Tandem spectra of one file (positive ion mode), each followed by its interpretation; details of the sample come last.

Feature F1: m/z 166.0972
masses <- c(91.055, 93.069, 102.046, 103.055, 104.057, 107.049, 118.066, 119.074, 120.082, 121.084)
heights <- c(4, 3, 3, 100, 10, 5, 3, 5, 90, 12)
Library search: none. Ranked ion formulas (unconfirmed): C8H12N3O+, score 0.65. Top candidate: [M+H]+ of C8H11N3O. RT = 0.5 min

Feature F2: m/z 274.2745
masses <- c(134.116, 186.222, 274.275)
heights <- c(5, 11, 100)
Likely formula C16H36NO2 ([M]+, ion C16H36NO2+). Estimated probability 0.96. RT = 5.2 min.
Chance of each structure for C16H36NO2 [M]+: decyl-[2-(2-hydroxyethoxy)ethyl]-dimethylazanium, CCCCCCCCCC[N+](C)(C)CCOCCO 0.19 | decyl-(2-hydroxy-3-methoxypropyl)-dimethylazanium, CCCCCCCCCC[N+](C)(C)CC(O)COC 0.14 | CCCCCCCCCC[N+](C)(C)CCC(O)CO (in silico) 0.04 | not listed 0.63
Peaks: 274.275 C16H36NO2+ precursor | 186.222 C12H28N+ loss of C4H8O2 | 134.116 C6H16NO2+ loss of C10H20

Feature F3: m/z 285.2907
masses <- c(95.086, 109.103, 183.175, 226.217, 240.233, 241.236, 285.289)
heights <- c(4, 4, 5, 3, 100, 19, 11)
Likely N-[3-(Dimethylamino)propyl]dodecanamide, CCCCCCCCCCCC(=O)NCCCN(C)C or a close isomer (C17H36N2O, [M+H]+). Likely class: Fatty Acyls. Estimated probability 0.90. RT = 5.8 min.
Chance of each structure for C17H36N2O [M+H]+: N-[3-(Dimethylamino)propyl]dodecanamide, CCCCCCCCCCCC(=O)NCCCN(C)C 0.90 | not listed 0.10
Peaks: 285.289 C17H37N2O+ precursor | 240.233 C15H30NO+ loss of C2H7N | 183.175 C12H23O+ loss of C5H14N2 | 109.103 C8H13+ loss of C9H24N2O

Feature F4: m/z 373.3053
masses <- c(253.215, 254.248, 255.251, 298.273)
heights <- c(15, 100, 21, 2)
Likely CCCCCCCCCCCCCC(=O)NCCN(CCO)CC(=O)O or a close isomer (C20H40N2O4, [M+H]+). Estimated probability 0.80. RT = 6.5 min.
Chance of each structure for C20H40N2O4 [M+H]+: CCCCCCCCCCCCCC(=O)NCCN(CCO)CC(=O)O 0.80 | not listed 0.20
Peaks: 254.248 C16H32NO+ loss of C4H9NO3 | 253.215 C16H29O2+ loss of C4H12N2O2

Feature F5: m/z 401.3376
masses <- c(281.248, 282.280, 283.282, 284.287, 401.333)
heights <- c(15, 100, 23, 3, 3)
[M+H]+ of C22H44N2O4; a weak lead is CCCCCCCCCCCCCCCC(=O)NCCN(CCO)CC(=O)O or something close to it. Estimated probability 0.62. RT = 7.3 min.
Chance of each structure for C22H44N2O4 [M+H]+: CCCCCCCCCCCCCCCC(=O)NCCN(CCO)CC(=O)O 0.62 | not listed 0.38
Peaks: 401.333 C22H45N2O4+ precursor | 282.280 C18H36NO+ loss of C4H9NO3 | 281.248 C18H33O2+ loss of C4H12N2O2

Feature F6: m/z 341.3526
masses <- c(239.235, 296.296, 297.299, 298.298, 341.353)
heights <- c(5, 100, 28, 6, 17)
Likely N-[3-(dimethylamino)propyl]hexadecanamide, CCCCCCCCCCCCCCCC(=O)NCCCN(C)C or a close isomer (C21H44N2O, [M+H]+). Likely class: Fatty Acyls. Estimated probability 0.74. RT = 7.4 min.
Chance of each structure for C21H44N2O [M+H]+: N-[3-(dimethylamino)propyl]hexadecanamide, CCCCCCCCCCCCCCCC(=O)NCCCN(C)C 0.74 | not listed 0.26
Peaks: 341.353 C21H45N2O+ precursor | 296.296 C19H38NO+ loss of C2H7N | 239.235 C16H31O+ loss of C5H14N2

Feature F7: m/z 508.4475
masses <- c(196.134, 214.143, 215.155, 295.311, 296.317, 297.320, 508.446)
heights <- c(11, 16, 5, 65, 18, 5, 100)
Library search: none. Ranked ion formulas (unconfirmed): C30H58N3O3+, score 0.12. RT = 7.6 min

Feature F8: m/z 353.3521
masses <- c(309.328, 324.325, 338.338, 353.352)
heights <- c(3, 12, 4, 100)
Likely formula C22H44N2O ([M+H]+, ion C22H45N2O+). Estimated probability 0.77. RT = 8.0 min.
Chance of each structure: 2-(2-heptadecyl-4,5-dihydroimidazol-1-yl)ethanol, CCCCCCCCCCCCCCCCCC1=NCCN1CCO as [M+H]+ 0.43 | CCCCCCCCCCCCCCCC1=NCC[N+]1(CC)CCO as [M]+ 0.04 | not listed 0.53
Peaks: 353.352 C22H45N2O+ precursor | 324.325 C21H42NO+ loss of CH3N | 309.328 C20H41N2+ loss of C2H4O

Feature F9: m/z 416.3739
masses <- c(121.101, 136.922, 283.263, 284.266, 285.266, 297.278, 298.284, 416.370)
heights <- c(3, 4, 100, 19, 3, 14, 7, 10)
Ion formula probably C24H50NO4+. Estimated probability 0.71. RT = 8.0 min.
Peaks: 416.370 C24H50NO4+ precursor | 297.278 C19H37O2+ loss of C5H13NO2 | 283.263 C18H35O2+ loss of C6H15NO2

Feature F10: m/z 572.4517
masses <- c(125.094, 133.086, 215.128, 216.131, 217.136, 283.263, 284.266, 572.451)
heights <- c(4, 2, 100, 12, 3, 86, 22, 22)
Ion formula probably C32H62NO7+. Estimated probability 0.67. RT = 8.2 min.
Chance of each structure for C32H62NO7 [M]+: CCCCCCCCCCCCCCCC(=O)OCC[N+](C)(CCO)CCOC(=O)CCCCCCCC(=O)O (in silico) 0.14 | not listed 0.86
Peaks: 572.451 C32H62NO7+ precursor | 283.263 C18H35O2+ | 215.128 C11H19O4+

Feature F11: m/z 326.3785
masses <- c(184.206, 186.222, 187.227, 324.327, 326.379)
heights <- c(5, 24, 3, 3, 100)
[M]+ of C22H48N; a weak lead is Didecyl-dimethylammonium, CCCCCCCCCC[N+](C)(C)CCCCCCCCCC or something close to it. Estimated probability 0.50. RT = 8.2 min.
Chance of each structure for C22H48N [M]+: Didecyl-dimethylammonium, CCCCCCCCCC[N+](C)(C)CCCCCCCCCC 0.50 | decyl-dimethyl-(8-methylnonyl)azanium, CCCCCCCCCC[N+](C)(C)CCCCCCCC(C)C 0.04 | not listed 0.46
Peaks: 326.379 C22H48N+ precursor | 186.222 C12H28N+ loss of C10H20 | 184.206 C12H26N+ loss of C10H22

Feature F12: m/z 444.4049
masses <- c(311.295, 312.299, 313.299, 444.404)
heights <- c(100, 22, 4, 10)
Ion formula probably C26H54NO4+. Estimated probability 0.68. RT = 8.8 min.
Chance of each structure for C26H54NO4 [M]+: CCCCCCCCCCCCCCCCCC(=O)OCC[N+](C)(C)CCOCCO (in silico) 0.11 | not listed 0.89
Peaks: 444.404 C26H54NO4+ precursor | 311.295 C20H39O2+ loss of C6H15NO2

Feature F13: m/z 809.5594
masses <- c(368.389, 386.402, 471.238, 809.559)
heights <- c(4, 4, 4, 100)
Ion formula C40H82NaO14+; adduct and structure open. This ion alone may not settle the call. RT = 9.2 min

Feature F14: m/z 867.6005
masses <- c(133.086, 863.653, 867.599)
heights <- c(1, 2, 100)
Ion formula probably C43H88NaO15+. This scan alone may not settle the call. RT = 9.6 min

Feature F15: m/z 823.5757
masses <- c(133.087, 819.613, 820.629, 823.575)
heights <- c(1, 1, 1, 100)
Ion formula probably C41H84NaO14+. This ion alone may not settle the call. RT = 9.7 min

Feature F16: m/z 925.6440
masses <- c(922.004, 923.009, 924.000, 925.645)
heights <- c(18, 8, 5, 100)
Ion formula C46H94NaO16+; adduct and structure open. This ion alone may not settle the call. RT = 10.0 min

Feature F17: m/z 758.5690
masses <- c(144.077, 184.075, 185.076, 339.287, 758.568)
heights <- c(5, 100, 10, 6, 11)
Ion formula probably C42H81NO8P+. Estimated probability 0.88. RT = 10.1 min.
Peaks: 758.568 C42H81NO8P+ precursor | 339.287 C21H39O3+

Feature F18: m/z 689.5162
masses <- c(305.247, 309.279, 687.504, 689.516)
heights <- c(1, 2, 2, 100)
[M+H]+ of C38H73O8P; a weak lead is CCCCCCC=CCCCCCCCC(=O)OC(COC(=O)CCCCCCCCCCCCCCC)COP(=O)(O)OCCC or something close to it. This scan alone may not settle the call. Estimated probability 0.53. RT = 11.1 min.
Chance of each structure for C38H73O8P [M+H]+: CCCCCCC=CCCCCCCCC(=O)OC(COC(=O)CCCCCCCCCCCCCCC)COP(=O)(O)OCCC 0.53 | not listed 0.47
Peaks: 689.516 C38H74O8P+ precursor | 309.279 C20H37O2+ | 305.247 C20H33O2+

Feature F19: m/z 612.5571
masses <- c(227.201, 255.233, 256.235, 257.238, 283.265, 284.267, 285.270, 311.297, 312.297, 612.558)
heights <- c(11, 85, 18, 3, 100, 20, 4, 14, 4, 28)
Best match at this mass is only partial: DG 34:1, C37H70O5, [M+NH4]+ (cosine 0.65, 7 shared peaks). No formula scored well. RT = 11.2 min

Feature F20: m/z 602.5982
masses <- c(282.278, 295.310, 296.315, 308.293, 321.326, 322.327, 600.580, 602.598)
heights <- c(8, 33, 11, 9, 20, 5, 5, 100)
Ion formula probably C39H76N3O+. Estimated probability 0.62. RT = 11.5 min.
Chance of each structure for C39H75N3O [M+H]+: CCCCCCCCC=CCCCCCCCC(=O)NC(C)N1CCN=C1CCCCCCCCCCCCCCCC (in silico) 0.19 | not listed 0.81
Peaks: 602.598 C39H76N3O+ precursor | 321.326 C21H41N2+ | 308.293 C20H38NO+ | 295.310 C19H39N2+ | 282.278 C18H36NO+

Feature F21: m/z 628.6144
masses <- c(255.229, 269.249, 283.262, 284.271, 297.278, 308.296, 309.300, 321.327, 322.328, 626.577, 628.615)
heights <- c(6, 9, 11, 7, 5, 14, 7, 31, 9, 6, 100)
[M]+ of C41H78N3O; a weak lead is CCCCCCCCC=CCCCCCCCC(=O)NCC[N+]1(C)CCN=C1CCCCCCCC=CCCCCCCCC or something close to it. Estimated probability 0.58. RT = 11.8 min.
Chance of each structure for C41H78N3O [M]+: CCCCCCCCC=CCCCCCCCC(=O)NCC[N+]1(C)CCN=C1CCCCCCCC=CCCCCCCCC 0.58 | not listed 0.42
Peaks: 628.615 C41H78N3O+ precursor | 321.327 C21H41N2+ | 308.296 C20H38NO+ | 284.271 C16H34N3O+

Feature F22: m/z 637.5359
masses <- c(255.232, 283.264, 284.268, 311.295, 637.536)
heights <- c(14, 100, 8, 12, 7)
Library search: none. Ranked ion formulas (unconfirmed): C39H73O6+, score 0.22. RT = 11.8 min

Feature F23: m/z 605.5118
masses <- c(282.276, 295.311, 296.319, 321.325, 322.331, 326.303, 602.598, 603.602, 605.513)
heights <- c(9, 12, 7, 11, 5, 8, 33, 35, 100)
Reads as inorganic or metal-containing ion. Estimated probability 0.80. RT = 11.8 min

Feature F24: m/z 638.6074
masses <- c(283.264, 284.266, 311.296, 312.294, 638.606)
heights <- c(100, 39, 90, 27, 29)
Ion formula probably C40H80NO4+. Estimated probability 0.85. RT = 13.5 min.
Peaks: 638.606 C40H80NO4+ precursor | 311.296 C20H39O2+ | 283.264 C18H35O2+

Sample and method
Source given for the study: Homo sapiens
Acquired on: maXis
This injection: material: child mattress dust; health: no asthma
Data set: Mattress Dust
Accession: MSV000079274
